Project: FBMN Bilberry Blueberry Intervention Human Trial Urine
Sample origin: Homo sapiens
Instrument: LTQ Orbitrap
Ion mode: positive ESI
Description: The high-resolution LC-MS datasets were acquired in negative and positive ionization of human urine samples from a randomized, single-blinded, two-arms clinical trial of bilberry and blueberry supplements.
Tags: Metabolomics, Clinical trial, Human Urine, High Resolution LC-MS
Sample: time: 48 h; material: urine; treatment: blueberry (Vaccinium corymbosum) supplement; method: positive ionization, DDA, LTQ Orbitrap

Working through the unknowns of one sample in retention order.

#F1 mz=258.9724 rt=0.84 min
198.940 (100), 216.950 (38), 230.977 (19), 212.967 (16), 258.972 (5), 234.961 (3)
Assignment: Likely inorganic or metal-containing ion.

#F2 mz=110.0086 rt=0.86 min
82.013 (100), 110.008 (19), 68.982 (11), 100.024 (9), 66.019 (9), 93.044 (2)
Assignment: Probably not a sample metabolite as such: magnesium adduct ion, MgC3H4NO2+.

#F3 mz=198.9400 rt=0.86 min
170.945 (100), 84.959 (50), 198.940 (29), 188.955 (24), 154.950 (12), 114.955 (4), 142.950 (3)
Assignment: Likely inorganic or metal-containing ion.

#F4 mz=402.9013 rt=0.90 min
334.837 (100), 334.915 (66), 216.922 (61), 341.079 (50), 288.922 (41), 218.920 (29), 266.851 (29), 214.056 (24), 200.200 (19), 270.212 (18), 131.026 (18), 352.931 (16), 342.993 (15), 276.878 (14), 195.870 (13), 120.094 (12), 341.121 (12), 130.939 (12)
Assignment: Likely inorganic or metal-containing ion.

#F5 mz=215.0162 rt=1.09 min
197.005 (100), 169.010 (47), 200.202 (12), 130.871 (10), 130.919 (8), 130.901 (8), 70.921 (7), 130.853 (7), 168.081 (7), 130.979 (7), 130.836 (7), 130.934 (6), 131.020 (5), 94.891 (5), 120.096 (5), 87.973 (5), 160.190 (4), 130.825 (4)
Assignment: Tentatively Citric acid, O=C(O)CC(O)(CC(=O)O)C(=O)O (C6H8O7, [M+Na]+). A better scan would help confirm this.
Chance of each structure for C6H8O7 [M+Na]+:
- 53% Citric acid, O=C(O)CC(O)(CC(=O)O)C(=O)O
- 13% Isocitric acid, O=C(O)CC(C(=O)O)C(O)C(=O)O
- 5% Glucaro-1,4-lactone, O=C1OC(C(O)C(=O)O)C(O)C1O
- 3% 3-hydroxypropane-1,1,3-tricarboxylic acid, O=C(O)C(O)CC(C(=O)O)C(=O)O
- 3% 5-dehydro-4-deoxy-glucaric acid, O=C(O)C(=O)CC(O)C(O)C(=O)O
- 23% none of these
Fragment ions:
- 197.005 = C6H6NaO6+
- 169.010 = C5H6NaO5+

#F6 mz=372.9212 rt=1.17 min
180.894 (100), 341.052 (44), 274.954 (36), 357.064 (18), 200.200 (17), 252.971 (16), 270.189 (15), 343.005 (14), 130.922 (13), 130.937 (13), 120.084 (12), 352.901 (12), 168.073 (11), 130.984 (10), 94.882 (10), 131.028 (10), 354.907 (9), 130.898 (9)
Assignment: Likely inorganic or metal-containing ion.

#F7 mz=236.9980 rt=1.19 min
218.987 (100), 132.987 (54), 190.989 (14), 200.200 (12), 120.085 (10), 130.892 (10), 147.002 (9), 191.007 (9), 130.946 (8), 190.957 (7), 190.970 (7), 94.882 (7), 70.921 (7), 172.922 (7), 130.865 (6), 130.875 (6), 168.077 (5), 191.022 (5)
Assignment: Likely inorganic or metal-containing ion.

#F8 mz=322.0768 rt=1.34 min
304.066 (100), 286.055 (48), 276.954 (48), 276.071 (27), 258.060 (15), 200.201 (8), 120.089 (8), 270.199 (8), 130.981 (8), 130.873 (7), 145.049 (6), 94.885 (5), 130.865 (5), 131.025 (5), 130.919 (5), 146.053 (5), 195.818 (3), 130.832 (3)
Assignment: Best ion formula, uncertain: C11H16NO10+. A better scan would help confirm this.
Fragment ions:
- 304.066 = C11H14NO9+
- 286.055 = C11H12NO8+
- 276.071 = C10H14NO8+
- 258.060 = C10H12NO7+
- 145.049 = C6H9O4+

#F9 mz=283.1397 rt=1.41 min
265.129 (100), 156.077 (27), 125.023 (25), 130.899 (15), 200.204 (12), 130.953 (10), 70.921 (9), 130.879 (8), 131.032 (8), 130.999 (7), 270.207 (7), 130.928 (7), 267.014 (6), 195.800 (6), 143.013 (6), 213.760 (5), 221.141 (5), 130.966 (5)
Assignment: Best ion formula, uncertain: C12H19N4O4+.
Fragment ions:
- 265.129 = C12H17N4O3+
- 156.077 = C6H10N3O2+
- 125.023 = C6H5O3+

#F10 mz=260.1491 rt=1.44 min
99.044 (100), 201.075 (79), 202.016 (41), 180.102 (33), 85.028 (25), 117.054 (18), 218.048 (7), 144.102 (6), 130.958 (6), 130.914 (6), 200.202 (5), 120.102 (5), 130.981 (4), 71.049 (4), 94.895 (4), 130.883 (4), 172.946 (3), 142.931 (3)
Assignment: A weak lead: CAR 5:1;O, C12H21NO5, [M+H]+.
Fragment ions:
- 201.075 = C9H13O5+
- 180.102 = C10H14NO2+
- 144.102 = C7H14NO2+
- 120.102 = C5H14NO2+
- 117.054 = C5H9O3+
- 99.044 = C5H7O2+
- 85.028 = C4H5O2+

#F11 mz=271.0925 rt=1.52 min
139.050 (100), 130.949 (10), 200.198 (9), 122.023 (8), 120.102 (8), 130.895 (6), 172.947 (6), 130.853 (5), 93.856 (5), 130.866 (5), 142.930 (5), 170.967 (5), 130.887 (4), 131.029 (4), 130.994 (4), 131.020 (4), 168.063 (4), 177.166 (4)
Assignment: Best ion formula, uncertain: C11H15N2O6+.
Fragment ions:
- 139.050 = C6H7N2O2+
- 122.023 = C6H4NO2+

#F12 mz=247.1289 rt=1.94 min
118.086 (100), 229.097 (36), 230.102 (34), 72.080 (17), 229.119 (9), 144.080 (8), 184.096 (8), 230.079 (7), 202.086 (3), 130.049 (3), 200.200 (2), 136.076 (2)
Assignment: Tentatively gamma-glutamylvaline, CC(C)C(NC(=O)CCC(N)C(=O)O)C(=O)O (C10H18N2O5, [M+H]+). Likely class: Carboxylic acids and derivatives.
Chance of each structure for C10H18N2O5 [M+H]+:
- 51% gamma-glutamylvaline, CC(C)C(NC(=O)CCC(N)C(=O)O)C(=O)O
- 8% 2-amino-5-[[(1S)-1-carboxybutyl]amino]-5-oxopentanoic acid, CCCC(NC(=O)CCC(N)C(=O)O)C(=O)O
- 41% none of these
Fragment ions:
- 230.102 = C10H16NO5+
- 184.096 = C9H14NO3+
- 118.086 = C5H12NO2+
- 72.080 = C4H10N+

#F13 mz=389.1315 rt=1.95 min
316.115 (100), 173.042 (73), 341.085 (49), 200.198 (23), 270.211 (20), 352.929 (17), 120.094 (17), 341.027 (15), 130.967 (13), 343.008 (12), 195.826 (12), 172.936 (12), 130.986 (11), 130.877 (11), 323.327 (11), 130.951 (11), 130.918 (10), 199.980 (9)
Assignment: The ion is C17H22N2NaO7+. This ion alone may not settle the call.

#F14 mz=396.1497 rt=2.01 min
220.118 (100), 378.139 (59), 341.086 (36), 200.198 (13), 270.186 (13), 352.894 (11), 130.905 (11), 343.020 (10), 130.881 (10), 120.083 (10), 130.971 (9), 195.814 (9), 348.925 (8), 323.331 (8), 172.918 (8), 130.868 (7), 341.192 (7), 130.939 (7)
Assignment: Best ion formula, uncertain: C15H26NO11+.
Fragment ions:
- 378.139 = C15H24NO10+
- 220.118 = C9H18NO5+

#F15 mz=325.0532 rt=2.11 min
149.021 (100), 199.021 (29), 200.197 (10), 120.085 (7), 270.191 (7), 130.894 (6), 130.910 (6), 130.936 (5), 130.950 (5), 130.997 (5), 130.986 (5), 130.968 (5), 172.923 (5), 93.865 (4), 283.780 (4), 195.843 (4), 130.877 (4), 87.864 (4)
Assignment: Best ion formula, uncertain: C12H14NaO9+. A better scan would help confirm this.
Fragment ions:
- 199.021 = C6H8NaO6+
- 149.021 = C6H6NaO3+
